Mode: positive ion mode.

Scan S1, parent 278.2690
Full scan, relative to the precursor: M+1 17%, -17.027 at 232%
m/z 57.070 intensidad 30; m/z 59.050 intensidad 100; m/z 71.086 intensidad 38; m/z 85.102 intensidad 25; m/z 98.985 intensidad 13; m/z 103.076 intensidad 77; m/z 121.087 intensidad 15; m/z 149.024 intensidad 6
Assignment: Tentatively 1-[2-(2-methoxyethoxy)ethoxy]decane, CCCCCCCCCCOCCOCCOC or a related isomer (C15H32O3, [M+NH4]+). Class: Organooxygen compounds. RT 396 s. Energy setting: 35.
Peak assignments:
  121.087: C5H13O3+ (C10H23N lost)
  103.076: C5H11O2+ (C10H25NO lost)
  85.102: C6H13+ (C9H23NO3 lost)
  71.086: C5H11+
  59.050: C3H7O+
  57.070: C4H9+
Candidates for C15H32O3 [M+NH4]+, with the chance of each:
  1-[2-(2-methoxyethoxy)ethoxy]decane, CCCCCCCCCCOCCOCCOC: 0.52
  2-(1-decoxypropan-2-yloxy)ethanol, CCCCCCCCCCOCC(C)OCCO: 0.04
  something else: 0.44

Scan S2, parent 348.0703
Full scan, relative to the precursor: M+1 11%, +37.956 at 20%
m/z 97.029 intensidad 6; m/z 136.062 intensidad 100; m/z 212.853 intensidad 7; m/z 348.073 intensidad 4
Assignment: Likely adenosine 5'-monophosphate, Nc1ncnc2c1ncn2C1OC(COP(=O)(O)O)C(O)C1O (C10H14N5O7P, [M+H]+). Class: Purine nucleotides. RT 387 s. Energy setting: 35.
Peak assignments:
  348.073: precursor
  136.062: C5H6N5+ protonated adenine
  97.029: C5H5O2+
Candidates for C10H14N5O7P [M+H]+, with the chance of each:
  adenosine 5'-monophosphate, Nc1ncnc2c1ncn2C1OC(COP(=O)(O)O)C(O)C1O: 0.82
  something else: 0.18

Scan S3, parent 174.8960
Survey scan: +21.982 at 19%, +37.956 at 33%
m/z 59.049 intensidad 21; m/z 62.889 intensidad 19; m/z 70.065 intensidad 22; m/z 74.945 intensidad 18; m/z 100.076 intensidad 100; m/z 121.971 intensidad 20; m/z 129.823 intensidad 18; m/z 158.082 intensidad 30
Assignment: No formula scored well. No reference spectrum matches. RT 387 s. Energy setting: 35.

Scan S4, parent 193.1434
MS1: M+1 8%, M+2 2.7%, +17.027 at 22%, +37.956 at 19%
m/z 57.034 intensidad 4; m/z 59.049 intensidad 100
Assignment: C9H21O4+; most likely C9H20O4 as [M+H]+. No structure assigned. RT 395 s. Energy setting: 35.
Peak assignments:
  59.049: C3H7O+ (C6H14O3 lost)
  57.034: C3H5O+ (C6H16O3 lost)
Candidates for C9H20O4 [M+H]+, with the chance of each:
  2-[2-(2-hydroxypropoxy)propoxy]propan-1-ol, CC(O)COC(C)COC(C)CO: 0.30
  3-[3-(3-hydroxypropoxy)propoxy]propan-1-ol, OCCCOCCCOCCCO: 0.10
  CC(CO)OCCCOCCCO (in silico): 0.03
  something else: 0.57

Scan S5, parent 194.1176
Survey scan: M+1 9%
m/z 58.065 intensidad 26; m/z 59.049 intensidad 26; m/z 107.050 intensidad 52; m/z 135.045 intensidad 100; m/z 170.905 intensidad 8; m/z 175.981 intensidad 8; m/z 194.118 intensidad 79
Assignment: C11H16NO2+; most likely C11H16NO2 as [M]+. No structure assigned. RT 393 s. Energy setting: 35.
Peak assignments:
  194.118: precursor
  135.045: C8H7O2+ (C3H9N lost)
  107.050: C7H7O+ (C4H9NO lost)
  59.049: C3H7O+ (C8H9NO lost)
  58.065: C3H8N+ (C8H8O2 lost)
Candidates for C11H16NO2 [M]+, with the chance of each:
  (4-carboxyphenyl)methyl-trimethylazanium, C[N+](C)(C)Cc1ccc(C(=O)O)cc1: 0.55
  (3-carboxyphenyl)methyl-trimethylazanium, C[N+](C)(C)Cc1cccc(C(=O)O)c1: 0.06
  something else: 0.39

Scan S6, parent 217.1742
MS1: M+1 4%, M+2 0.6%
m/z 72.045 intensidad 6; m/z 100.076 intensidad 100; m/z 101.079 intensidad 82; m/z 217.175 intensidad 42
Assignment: Tentatively N-[3-(3-acetamidopropylamino)propyl]acetamide, CC(=O)NCCCNCCCNC(C)=O (C10H21N3O2, [M+H]+). What was isolated is the M+1 isotope of that ion. RT 396 s. Energy setting: 35.

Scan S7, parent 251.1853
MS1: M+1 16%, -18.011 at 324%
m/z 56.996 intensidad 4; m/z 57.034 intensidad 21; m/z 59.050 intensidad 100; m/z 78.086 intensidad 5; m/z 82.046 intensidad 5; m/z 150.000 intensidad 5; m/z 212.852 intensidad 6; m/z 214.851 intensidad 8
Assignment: Tentatively Tetrapropylene glycol, CC(O)COC(C)COC(C)COC(C)CO (C12H26O5, [M+H]+). RT 393 s. Energy setting: 35.
Peak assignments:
  59.050: C3H7O+ (C9H20O4 lost)
  57.034: C3H5O+ (C9H22O4 lost)
Candidates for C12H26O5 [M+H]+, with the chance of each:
  Tetrapropylene glycol, CC(O)COC(C)COC(C)COC(C)CO: 0.65
  CC(O)COC(C)COCC(C)OCC(C)O: 0.05
  something else: 0.30

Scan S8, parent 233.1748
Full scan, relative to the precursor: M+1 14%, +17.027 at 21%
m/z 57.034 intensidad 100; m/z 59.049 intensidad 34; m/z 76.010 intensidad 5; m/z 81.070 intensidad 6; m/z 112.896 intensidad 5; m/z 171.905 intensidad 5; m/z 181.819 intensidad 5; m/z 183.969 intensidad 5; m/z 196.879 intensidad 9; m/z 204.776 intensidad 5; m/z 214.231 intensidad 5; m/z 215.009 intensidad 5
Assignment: The ion is C12H25O4+. A better scan would help confirm this. RT 396 s. Energy setting: 35.
Peak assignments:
  81.070: C6H9+ (C6H16O4 lost)
  59.049: C3H7O+ (C9H18O3 lost)
  57.034: C3H5O+ (C9H20O3 lost)

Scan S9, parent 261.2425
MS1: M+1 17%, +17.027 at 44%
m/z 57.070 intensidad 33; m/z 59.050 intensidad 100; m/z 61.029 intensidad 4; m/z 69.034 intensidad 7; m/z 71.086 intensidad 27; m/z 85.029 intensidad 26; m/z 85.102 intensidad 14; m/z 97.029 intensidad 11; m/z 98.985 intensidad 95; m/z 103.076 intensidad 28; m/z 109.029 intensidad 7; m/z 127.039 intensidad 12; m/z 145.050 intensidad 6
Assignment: Tentatively 1-[2-(2-methoxyethoxy)ethoxy]decane, CCCCCCCCCCOCCOCCOC or a related isomer (C15H32O3, [M+H]+). Class: Organooxygen compounds. RT 385 s. Energy setting: 35.
Peak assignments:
  103.076: C5H11O2+ (C10H22O lost)
  85.102: C6H13+ (C9H20O3 lost)
  71.086: C5H11+ (C10H22O3 lost)
  69.034: C4H5O+ (C11H28O2 lost)
  61.029: C2H5O2+
  59.050: C3H7O+
  57.070: C4H9+
Candidates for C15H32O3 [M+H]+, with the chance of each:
  1-[2-(2-methoxyethoxy)ethoxy]decane, CCCCCCCCCCOCCOCCOC: 0.62
  something else: 0.38

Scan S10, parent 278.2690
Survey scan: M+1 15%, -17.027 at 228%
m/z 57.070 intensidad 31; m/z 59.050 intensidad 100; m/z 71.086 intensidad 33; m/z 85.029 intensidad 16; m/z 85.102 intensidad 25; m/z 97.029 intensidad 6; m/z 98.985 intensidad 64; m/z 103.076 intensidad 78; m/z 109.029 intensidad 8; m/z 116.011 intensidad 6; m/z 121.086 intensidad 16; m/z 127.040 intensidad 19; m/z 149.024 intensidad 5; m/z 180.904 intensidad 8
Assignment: Tentatively 1-[2-(2-methoxyethoxy)ethoxy]decane, CCCCCCCCCCOCCOCCOC or a related isomer (C15H32O3, [M+NH4]+). RT 386 s. Energy setting: 35.
Peak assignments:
  121.086: C5H13O3+ (C10H23N lost)
  103.076: C5H11O2+ (C10H25NO lost)
  85.102: C6H13+ (C9H23NO3 lost)
  71.086: C5H11+
  59.050: C3H7O+
  57.070: C4H9+
Candidates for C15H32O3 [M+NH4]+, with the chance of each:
  1-[2-(2-methoxyethoxy)ethoxy]decane, CCCCCCCCCCOCCOCCOC: 0.63
  something else: 0.37

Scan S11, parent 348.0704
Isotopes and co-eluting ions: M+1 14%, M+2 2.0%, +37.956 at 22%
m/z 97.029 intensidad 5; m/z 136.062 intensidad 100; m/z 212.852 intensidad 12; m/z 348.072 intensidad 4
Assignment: Likely adenosine 5'-monophosphate, Nc1ncnc2c1ncn2C1OC(COP(=O)(O)O)C(O)C1O (C10H14N5O7P, [M+H]+). Class: Purine nucleotides. RT 392 s. Energy setting: 35.
Peak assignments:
  348.072: precursor
  136.062: C5H6N5+ protonated adenine
  97.029: C5H5O2+
Candidates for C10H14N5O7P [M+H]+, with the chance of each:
  adenosine 5'-monophosphate, Nc1ncnc2c1ncn2C1OC(COP(=O)(O)O)C(O)C1O: 0.82
  something else: 0.18

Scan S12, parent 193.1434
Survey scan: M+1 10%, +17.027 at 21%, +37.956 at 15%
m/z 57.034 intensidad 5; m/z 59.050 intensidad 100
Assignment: C9H21O4+; most likely C9H20O4 as [M+H]+. No structure assigned. RT 389 s. Energy setting: 35.
Peak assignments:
  59.050: C3H7O+ (C6H14O3 lost)
  57.034: C3H5O+ (C6H16O3 lost)
Candidates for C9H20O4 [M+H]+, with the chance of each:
  2-[2-(2-hydroxypropoxy)propoxy]propan-1-ol, CC(O)COC(C)COC(C)CO: 0.30
  CC(CO)OCCCOCCCO (in silico): 0.03
  something else: 0.67

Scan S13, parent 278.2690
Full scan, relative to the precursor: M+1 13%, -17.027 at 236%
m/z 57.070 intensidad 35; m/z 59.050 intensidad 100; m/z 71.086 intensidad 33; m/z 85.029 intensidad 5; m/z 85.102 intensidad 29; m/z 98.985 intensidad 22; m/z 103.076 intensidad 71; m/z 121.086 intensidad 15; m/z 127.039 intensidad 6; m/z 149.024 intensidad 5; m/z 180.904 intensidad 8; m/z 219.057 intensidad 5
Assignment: Tentatively 1-[2-(2-methoxyethoxy)ethoxy]decane, CCCCCCCCCCOCCOCCOC or a related isomer (C15H32O3, [M+NH4]+). Class: Organooxygen compounds. RT 391 s. Energy setting: 35.
Peak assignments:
  121.086: C5H13O3+ (C10H23N lost)
  103.076: C5H11O2+ (C10H25NO lost)
  85.102: C6H13+ (C9H23NO3 lost)
  71.086: C5H11+
  59.050: C3H7O+
  57.070: C4H9+
Candidates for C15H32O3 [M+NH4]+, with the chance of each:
  1-[2-(2-methoxyethoxy)ethoxy]decane, CCCCCCCCCCOCCOCCOC: 0.51
  2-(1-decoxypropan-2-yloxy)ethanol, CCCCCCCCCCOCC(C)OCCO: 0.04
  something else: 0.45

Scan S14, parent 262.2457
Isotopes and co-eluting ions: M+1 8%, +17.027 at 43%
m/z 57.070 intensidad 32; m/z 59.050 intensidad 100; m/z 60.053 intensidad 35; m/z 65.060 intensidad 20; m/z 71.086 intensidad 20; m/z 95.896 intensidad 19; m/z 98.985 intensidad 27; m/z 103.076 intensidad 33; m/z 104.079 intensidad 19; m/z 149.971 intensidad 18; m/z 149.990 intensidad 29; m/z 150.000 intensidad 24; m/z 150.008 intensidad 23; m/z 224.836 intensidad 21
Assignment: The ion is C15H33O3+. What was isolated is the M+1 isotope of that ion. RT 388 s. Energy setting: 35.

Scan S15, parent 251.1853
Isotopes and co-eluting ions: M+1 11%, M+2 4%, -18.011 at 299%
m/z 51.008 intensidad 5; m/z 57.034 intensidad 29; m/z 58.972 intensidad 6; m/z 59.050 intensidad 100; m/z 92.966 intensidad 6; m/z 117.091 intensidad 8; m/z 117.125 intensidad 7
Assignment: Tentatively Tetrapropylene glycol, CC(O)COC(C)COC(C)COC(C)CO or a related isomer (C12H26O5, [M+H]+). Class: Organooxygen compounds. RT 388 s. Energy setting: 35.
Peak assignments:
  117.091: C6H13O2+ (C6H14O3 lost)
  59.050: C3H7O+ (C9H20O4 lost)
  57.034: C3H5O+ (C9H22O4 lost)
  51.008: H3O3+
Candidates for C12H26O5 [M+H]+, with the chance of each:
  Tetrapropylene glycol, CC(O)COC(C)COC(C)COC(C)CO: 0.38
  CC(O)COCC(C)OC(C)COCC(C)O: 0.07
  1-[2-[2-(2-hydroxypropoxy)propoxy]propoxy]propan-2-ol, CC(O)COCC(C)OCC(C)OCC(C)O: 0.06
  3-[3-[3-(3-hydroxypropoxy)propoxy]propoxy]propan-1-ol, OCCCOCCCOCCCOCCCO: 0.04
  something else: 0.45

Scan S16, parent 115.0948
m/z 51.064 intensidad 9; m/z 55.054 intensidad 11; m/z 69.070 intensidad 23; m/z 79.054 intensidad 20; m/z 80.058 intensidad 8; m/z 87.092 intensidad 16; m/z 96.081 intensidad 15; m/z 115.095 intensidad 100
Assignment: Tentatively Caprolactam, OC1=NCCCCC1 (C6H11NO, [M+H]+). What was isolated is the M+1 isotope of that ion. The spectrum may be mixed. RT 394 s. Energy setting: 35.

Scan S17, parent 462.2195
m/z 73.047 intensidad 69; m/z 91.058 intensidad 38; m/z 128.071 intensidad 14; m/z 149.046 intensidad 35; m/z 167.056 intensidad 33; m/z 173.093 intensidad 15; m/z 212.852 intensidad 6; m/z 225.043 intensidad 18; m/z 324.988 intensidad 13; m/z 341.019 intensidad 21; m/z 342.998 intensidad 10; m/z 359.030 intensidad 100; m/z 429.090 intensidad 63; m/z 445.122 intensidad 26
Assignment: Reads as siloxane background ion. The spectrum may be mixed. RT 393 s. Energy setting: 35.

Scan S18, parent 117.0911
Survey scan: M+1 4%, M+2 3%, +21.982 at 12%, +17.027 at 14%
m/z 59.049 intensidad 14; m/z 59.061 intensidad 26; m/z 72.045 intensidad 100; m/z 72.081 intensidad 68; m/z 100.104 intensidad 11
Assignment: C6H13O2+; most likely C6H12O2 as [M+H]+. No structure assigned. Much of the strong signal is not assigned to this ion. RT 396 s. Energy setting: 35.

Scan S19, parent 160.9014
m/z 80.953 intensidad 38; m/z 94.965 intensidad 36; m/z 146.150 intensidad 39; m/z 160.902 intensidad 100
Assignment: Reads as inorganic or metal-containing ion. A better scan would help confirm this. RT 395 s. Energy setting: 35.

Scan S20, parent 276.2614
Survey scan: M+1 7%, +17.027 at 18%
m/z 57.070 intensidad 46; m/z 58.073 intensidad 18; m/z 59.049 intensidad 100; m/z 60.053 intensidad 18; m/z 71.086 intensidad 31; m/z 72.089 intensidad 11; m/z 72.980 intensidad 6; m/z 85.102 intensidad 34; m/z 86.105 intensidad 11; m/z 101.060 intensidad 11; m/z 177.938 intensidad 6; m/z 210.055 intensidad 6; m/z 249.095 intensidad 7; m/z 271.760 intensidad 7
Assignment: C16H35O3+; most likely C16H34O3 as [M+H]+. No structure assigned. What was isolated is the M+1 isotope of that ion. RT 384 s. Energy setting: 35.

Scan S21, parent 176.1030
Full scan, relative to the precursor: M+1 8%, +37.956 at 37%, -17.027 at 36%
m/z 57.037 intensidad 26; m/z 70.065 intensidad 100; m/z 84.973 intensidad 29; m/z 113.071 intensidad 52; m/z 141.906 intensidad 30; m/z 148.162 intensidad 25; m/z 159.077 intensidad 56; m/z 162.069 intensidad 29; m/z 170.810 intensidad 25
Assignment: Tentatively Citrulline, NC(=O)NCCCC(N)C(=O)O (C6H13N3O3, [M+H]+). Class: Carboxylic acids and derivatives. A better scan would help confirm this. RT 390 s. Energy setting: 35.
Peak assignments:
  159.077: C6H11N2O3+ (NH3 lost)
  113.071: C5H9N2O+ (CH5NO2 lost)
  70.065: C4H8N+ (C2H6N2O3 lost)
Candidates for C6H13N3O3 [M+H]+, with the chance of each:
  Citrulline, NC(=O)NCCCC(N)C(=O)O: 0.57
  something else: 0.43

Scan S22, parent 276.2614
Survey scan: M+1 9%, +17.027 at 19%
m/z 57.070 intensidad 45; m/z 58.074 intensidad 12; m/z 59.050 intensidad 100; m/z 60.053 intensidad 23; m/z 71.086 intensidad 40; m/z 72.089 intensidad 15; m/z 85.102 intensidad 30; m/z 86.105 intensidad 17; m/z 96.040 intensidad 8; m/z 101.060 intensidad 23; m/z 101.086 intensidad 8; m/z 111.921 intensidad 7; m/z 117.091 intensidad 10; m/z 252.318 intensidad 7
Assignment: C16H35O3+; most likely C16H34O3 as [M+H]+. No structure assigned. What was isolated is the M+1 isotope of that ion. RT 389 s. Energy setting: 35.

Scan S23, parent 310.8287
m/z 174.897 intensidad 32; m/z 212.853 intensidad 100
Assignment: Reads as inorganic or metal-containing ion. A better scan would help confirm this. RT 386 s. Energy setting: 35.

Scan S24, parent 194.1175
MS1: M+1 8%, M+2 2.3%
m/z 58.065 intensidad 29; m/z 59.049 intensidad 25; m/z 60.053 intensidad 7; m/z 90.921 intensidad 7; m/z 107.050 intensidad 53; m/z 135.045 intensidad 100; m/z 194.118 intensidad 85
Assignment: C11H16NO2+; most likely C11H16NO2 as [M]+. No structure assigned. RT 388 s. Energy setting: 35.
Peak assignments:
  194.118: precursor
  135.045: C8H7O2+ (C3H9N lost)
  107.050: C7H7O+ (C4H9NO lost)
  59.049: C3H7O+ (C8H9NO lost)
  58.065: C3H8N+ (C8H8O2 lost)
Candidates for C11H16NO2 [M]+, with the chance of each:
  (4-carboxyphenyl)methyl-trimethylazanium, C[N+](C)(C)Cc1ccc(C(=O)O)cc1: 0.55
  (3-carboxyphenyl)methyl-trimethylazanium, C[N+](C)(C)Cc1cccc(C(=O)O)c1: 0.06
  something else: 0.39

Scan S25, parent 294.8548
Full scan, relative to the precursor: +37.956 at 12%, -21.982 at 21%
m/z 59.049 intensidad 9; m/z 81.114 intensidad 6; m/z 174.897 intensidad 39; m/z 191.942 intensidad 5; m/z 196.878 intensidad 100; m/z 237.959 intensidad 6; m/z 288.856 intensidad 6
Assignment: Reads as inorganic or metal-containing ion. A better scan would help confirm this. RT 388 s. Energy setting: 35.

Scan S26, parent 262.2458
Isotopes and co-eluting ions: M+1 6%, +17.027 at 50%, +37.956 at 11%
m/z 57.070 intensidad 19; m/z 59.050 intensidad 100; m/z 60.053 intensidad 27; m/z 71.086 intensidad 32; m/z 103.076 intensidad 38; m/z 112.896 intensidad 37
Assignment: Tentatively 1-[2-(2-methoxyethoxy)ethoxy]decane, CCCCCCCCCCOCCOCCOC or a related isomer (C15H32O3, [M+H]+). Class: Organooxygen compounds. What was isolated is the M+1 isotope of that ion. RT 393 s. Energy setting: 35.

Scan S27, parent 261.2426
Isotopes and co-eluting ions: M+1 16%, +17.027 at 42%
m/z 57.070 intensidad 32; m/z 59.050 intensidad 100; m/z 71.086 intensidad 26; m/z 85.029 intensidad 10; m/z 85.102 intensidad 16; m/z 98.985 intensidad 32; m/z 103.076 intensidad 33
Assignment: Tentatively 1-[2-(2-methoxyethoxy)ethoxy]decane, CCCCCCCCCCOCCOCCOC or a related isomer (C15H32O3, [M+H]+). Class: Organooxygen compounds. RT 391 s. Energy setting: 35.
Peak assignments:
  103.076: C5H11O2+ (C10H22O lost)
  85.102: C6H13+ (C9H20O3 lost)
  71.086: C5H11+ (C10H22O3 lost)
  59.050: C3H7O+
  57.070: C4H9+
Candidates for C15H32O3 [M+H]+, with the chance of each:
  1-[2-(2-methoxyethoxy)ethoxy]decane, CCCCCCCCCCOCCOCCOC: 0.62
  something else: 0.38

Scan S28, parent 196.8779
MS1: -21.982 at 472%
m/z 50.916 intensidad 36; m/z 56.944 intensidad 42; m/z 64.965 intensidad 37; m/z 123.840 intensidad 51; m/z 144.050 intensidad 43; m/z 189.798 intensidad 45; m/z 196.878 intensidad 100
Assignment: Reads as inorganic or metal-containing ion. RT 390 s. Energy setting: 35.

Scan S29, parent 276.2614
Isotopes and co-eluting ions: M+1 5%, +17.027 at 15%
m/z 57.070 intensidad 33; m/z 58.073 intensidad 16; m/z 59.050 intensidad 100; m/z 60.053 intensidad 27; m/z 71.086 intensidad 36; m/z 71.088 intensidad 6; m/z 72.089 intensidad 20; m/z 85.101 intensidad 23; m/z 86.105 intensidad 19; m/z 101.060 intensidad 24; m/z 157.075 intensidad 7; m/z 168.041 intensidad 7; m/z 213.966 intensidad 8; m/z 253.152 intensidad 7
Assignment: C16H35O3+; most likely C16H34O3 as [M+H]+. No structure assigned. What was isolated is the M+1 isotope of that ion. RT 394 s. Energy setting: 35.

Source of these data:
Source: Vibrio cholerae
Acquired on: Thermo Fusion Orbitrap
This injection: material: bacterial cells; genotype: wild type; method: hilic pos; strain: N16961 background; sample source: Bacterial origin
Dataset: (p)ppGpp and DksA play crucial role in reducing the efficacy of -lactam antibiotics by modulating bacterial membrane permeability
